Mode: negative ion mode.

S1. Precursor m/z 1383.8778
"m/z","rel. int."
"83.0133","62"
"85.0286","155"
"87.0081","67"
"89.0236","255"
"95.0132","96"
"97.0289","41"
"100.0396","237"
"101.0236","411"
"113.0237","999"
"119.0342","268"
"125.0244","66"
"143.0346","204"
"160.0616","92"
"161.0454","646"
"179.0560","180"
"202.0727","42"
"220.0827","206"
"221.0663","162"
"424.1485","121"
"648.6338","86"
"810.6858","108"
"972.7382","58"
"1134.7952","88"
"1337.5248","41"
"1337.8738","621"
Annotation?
The ion is C69H127N2O25-. Eluted at 13.2 min. CE 25.

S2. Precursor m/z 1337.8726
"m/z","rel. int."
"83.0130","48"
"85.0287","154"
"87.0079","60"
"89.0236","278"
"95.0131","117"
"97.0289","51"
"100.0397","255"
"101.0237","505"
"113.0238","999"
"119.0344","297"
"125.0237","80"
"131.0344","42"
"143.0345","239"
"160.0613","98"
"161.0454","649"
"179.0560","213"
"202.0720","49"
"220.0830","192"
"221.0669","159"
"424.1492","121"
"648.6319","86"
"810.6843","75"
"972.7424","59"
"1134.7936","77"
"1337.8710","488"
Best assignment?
The ion is C68H125N2O23-. Eluted at 13.1 min. CE 25.

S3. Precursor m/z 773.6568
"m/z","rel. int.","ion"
"78.9582","145",""
"126.9045","54",""
"168.0430","396","C4H11NO4P-"
"253.2177","73","C16H29O2-"
"254.2217","40",""
"281.2499","207","C18H33O2-"
"282.2532","148",""
"283.2647","23","C18H35O2-"
"309.2811","60","C20H37O2-"
"310.2844","50",""
"311.2967","64","C20H39O2-"
"312.3002","46",""
"339.3301","18",""
"340.3319","19",""
"773.6601","999","C44H90N2O6P- (precursor)"
Best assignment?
Ion formula probably C44H90N2O6P-. Another ion of the same compound would help confirm this. The spectrum may be mixed. Eluted at 13.2 min. CE 25.

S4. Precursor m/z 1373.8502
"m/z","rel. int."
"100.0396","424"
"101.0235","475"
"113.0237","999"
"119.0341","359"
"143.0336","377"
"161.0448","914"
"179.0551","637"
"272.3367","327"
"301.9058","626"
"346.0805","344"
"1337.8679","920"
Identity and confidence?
Ion formula probably C68H126ClN2O23-. Eluted at 13.2 min. CE 25.

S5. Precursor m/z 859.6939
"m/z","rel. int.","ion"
"78.9582","67",""
"168.0430","223","C4H11NO4P-"
"799.6732","999","C46H92N2O6P- (C2H4O2 lost)"
Annotation?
Likely formula C47H95N2O6P ([M+HCOO]-, ion C48H96N2O8P-). Eluted at 13.1 min. CE 25.

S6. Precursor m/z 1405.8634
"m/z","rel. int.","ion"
"80.0763","289",""
"89.0233","598",""
"101.0236","372",""
"113.0235","999",""
"143.0350","428","C6H7O4-"
"161.0459","503","C6H9O5-"
"179.0565","344","C6H11O6-"
"221.0651","293","C6H14NaO7-"
"230.2324","282",""
"236.0526","317",""
"243.0501","346","C8H12NaO7-"
"423.2622","313","C20H39O9-"
"426.4304","335",""
"898.6771","374","C52H93NNaO9-"
"1337.8671","831",""
"1359.8491","417",""
What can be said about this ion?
Ion formula probably C69H126N2NaO25-. Another ion of the same compound would help confirm this. Eluted at 13.2 min. CE 25.

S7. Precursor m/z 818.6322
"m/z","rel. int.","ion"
"113.0234","88",""
"137.9237","68",""
"255.2064","95",""
"255.2341","999","C16H31O2-"
"281.2493","642","C18H33O2-"
"283.2636","85",""
"303.2350","77",""
"311.2953","79",""
"318.1989","70",""
"329.2501","223","C22H33O2-"
"338.9049","77",""
"448.9256","81",""
"620.6002","165","C40H78NO3-"
"758.6078","749","C43H85NO7P- (C2H4O2 lost)"
"782.6566","181",""
"818.6301","739","C45H89NO9P- (precursor)"
Annotation?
A weak lead: PC O-36:1, C44H88NO7P, [M+HCOO]-. Eluted at 13.2 min. CE 25.

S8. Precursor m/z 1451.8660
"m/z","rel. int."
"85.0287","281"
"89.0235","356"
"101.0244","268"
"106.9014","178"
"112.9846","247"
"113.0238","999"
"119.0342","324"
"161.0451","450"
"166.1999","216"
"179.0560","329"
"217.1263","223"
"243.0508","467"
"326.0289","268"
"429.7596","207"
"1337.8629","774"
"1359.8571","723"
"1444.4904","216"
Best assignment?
Ion formula probably C70H128N2NaO27-. Another ion of the same compound would help confirm this. Eluted at 13.2 min. CE 25.

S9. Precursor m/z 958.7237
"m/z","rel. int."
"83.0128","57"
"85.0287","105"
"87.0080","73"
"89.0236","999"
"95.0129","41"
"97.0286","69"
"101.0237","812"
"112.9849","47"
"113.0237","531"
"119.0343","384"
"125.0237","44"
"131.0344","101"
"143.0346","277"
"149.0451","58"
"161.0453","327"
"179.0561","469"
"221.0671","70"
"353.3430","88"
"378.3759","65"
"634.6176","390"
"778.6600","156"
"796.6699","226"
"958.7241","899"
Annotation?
The ion is C53H100NO13-. Eluted at 13.2 min. CE 25.

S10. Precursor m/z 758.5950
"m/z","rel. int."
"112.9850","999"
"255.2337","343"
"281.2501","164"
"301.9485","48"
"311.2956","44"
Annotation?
The ion is C44H81NNaO7-. Another ion of the same compound would help confirm this. Eluted at 13.2 min. CE 25.

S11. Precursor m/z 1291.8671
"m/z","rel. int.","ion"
"87.0079","377",""
"119.0344","51","C4H7O4-"
"126.0544","53",""
"142.0504","56",""
"290.0894","999","C11H16NO8-"
"301.9433","97",""
"599.6173","52",""
"836.0599","50",""
"1000.7366","50","C55H102NO14-"
"1088.1873","48",""
"1291.8656","226","C67H123N2O21- (precursor)"
Annotation?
[M-H]- of C67H124N2O21; a weak lead is GM3 d20:1/24:0, CCCCCCCCCCCCCCCC=CC(O)C(COC1OC(CO)C(OC2OC(CO)C(O)C(OC3(C(=O)O)CC(O)C(NC(C)=O)C(C(O)C(O)CO)O3)C2O)C(O)C1O)NC(=O)CCCCCCCCCCCCCCCCCCCCCCC or something close to it. Class: Sphingolipids. Eluted at 13.1 min. CE 25.
Possible structures for C67H124N2O21 [M-H]- (probability): 0.19 GM3 d18:1/26:0, CCCCCCCCCCCCCC=CC(O)C(COC1OC(CO)C(OC2OC(CO)C(O)C(OC3(C(=O)O)CC(O)C(NC(C)=O)C(C(O)C(O)CO)O3)C2O)C(O)C1O)NC(=O)CCCCCCCCCCCCCCCCCCCCCCCCC; 0.09 GM3 d20:1/24:0, CCCCCCCCCCCCCCCC=CC(O)C(COC1OC(CO)C(OC2OC(CO)C(O)C(OC3(C(=O)O)CC(O)C(NC(C)=O)C(C(O)C(O)CO)O3)C2O)C(O)C1O)NC(=O)CCCCCCCCCCCCCCCCCCCCCCC; 0.04 CCCCCCCCCCCCC=CC(O)C(COC1OC(CO)C(OC2OC(CO)C(O)C(OC3(C(=O)O)CC(O)C(NC(C)=O)C(C(O)C(O)CO)O3)C2O)C(O)C1O)NC(=O)CCCCCCCCCCCCCCCCCCCCCCCCCC; 0.03 CCCCCCCCCCCCCCCCCCCCCCCC=CC(O)C(COC1OC(CO)C(OC2OC(CO)C(O)C(OC3(C(=O)O)CC(O)C(NC(C)=O)C(C(O)C(O)CO)O3)C2O)C(O)C1O)NC(=O)CCCCCCCCCCCCCCC; 0.65 other

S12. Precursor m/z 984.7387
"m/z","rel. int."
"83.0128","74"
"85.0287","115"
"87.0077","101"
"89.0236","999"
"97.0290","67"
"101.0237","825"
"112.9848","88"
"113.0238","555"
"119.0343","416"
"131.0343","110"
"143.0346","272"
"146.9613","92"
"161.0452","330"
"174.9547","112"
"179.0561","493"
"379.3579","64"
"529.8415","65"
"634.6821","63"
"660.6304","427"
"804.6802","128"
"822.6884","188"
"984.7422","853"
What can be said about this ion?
The ion is C55H102NO13-. Eluted at 13.2 min. CE 25.

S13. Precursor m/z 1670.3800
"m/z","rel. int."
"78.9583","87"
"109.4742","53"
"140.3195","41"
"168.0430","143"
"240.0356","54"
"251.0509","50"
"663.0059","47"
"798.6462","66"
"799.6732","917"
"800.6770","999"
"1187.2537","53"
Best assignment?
Ion formula probably C100H185N2O16-. Another ion of the same compound would help confirm this. Much of the strong signal is not assigned to this ion. Eluted at 13.1 min. CE 25.

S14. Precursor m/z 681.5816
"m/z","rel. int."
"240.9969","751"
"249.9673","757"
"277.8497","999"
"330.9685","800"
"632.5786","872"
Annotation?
Likely inorganic or metal-containing ion. Eluted at 13.2 min. CE 25.

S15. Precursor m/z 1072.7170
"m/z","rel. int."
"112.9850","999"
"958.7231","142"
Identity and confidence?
The ion is C55H103NNaO17-. Another ion of the same compound would help confirm this. Eluted at 13.2 min. CE 25.

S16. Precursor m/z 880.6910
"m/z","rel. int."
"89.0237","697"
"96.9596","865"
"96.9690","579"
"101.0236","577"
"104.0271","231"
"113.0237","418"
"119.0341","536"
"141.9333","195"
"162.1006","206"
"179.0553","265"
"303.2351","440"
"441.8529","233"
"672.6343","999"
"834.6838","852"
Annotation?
Ion formula probably C51H94NO10-. Eluted at 13.2 min. CE 25.

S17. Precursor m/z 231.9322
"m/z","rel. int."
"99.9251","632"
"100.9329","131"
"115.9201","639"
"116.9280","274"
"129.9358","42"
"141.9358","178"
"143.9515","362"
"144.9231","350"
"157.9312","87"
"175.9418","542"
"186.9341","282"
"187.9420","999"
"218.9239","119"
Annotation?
Likely inorganic or metal-containing ion. Eluted at 13.1 min. CE 25.

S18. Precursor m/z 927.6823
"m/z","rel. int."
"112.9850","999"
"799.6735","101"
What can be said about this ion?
The ion is C49H97N2NaO10P-. Another ion of the same compound would help confirm this. Eluted at 13.1 min. CE 25.

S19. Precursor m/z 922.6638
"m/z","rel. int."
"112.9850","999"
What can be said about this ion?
Ion formula probably C50H91F3NO10-. Another ion of the same compound would help confirm this. Eluted at 13.1 min. CE 25.

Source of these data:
Species: Homo sapiens
Mass spectrometer: ABI Sciex 6600 TripleTOF
Study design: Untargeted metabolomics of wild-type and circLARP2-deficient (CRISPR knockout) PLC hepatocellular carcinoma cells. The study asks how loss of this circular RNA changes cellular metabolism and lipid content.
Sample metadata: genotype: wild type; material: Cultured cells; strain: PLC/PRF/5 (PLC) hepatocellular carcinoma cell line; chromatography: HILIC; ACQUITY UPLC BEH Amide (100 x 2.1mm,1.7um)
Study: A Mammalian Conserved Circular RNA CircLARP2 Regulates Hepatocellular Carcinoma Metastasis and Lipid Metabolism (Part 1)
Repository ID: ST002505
